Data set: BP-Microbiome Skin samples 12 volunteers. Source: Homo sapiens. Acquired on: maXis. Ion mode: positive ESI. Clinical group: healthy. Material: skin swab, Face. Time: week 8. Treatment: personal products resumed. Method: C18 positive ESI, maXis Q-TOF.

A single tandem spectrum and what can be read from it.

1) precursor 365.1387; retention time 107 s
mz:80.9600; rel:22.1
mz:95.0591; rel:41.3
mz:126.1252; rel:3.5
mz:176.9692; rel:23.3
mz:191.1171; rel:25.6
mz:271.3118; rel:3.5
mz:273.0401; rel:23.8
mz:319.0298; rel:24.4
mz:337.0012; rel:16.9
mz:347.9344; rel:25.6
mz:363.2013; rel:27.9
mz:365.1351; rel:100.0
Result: Tentative composition C20H22NaO5+. This ion alone may not settle the call. Much of the strong signal is not assigned to this ion.
